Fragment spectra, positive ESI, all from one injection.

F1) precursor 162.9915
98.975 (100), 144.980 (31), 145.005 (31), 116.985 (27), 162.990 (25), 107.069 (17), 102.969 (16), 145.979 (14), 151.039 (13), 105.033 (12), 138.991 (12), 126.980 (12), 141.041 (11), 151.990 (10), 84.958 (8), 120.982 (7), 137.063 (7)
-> Reads as inorganic or metal-containing ion. (p = 0.80). RT = 0.6 min

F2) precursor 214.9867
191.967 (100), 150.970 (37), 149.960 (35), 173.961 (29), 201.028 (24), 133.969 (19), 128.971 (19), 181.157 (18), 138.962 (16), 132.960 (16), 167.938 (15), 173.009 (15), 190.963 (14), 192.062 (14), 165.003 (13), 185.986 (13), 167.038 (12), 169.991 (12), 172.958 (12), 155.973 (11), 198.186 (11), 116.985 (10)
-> Precursor loses CH2O2 + H2O to 150.970. No confident formula. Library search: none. RT = 5.9 min

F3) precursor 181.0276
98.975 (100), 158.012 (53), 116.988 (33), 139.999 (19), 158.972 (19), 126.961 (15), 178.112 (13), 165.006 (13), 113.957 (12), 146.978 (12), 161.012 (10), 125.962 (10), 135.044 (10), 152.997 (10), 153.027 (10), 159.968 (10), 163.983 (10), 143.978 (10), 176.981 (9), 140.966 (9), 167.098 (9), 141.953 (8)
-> The ion is C4H9N2O4S+. This ion alone may not settle the call. Some main peaks are unassigned, so the spectrum may be mixed. RT = 3.6 min

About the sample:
Mass spectrometer: maXis
Sample: run type: pooled QC
Title: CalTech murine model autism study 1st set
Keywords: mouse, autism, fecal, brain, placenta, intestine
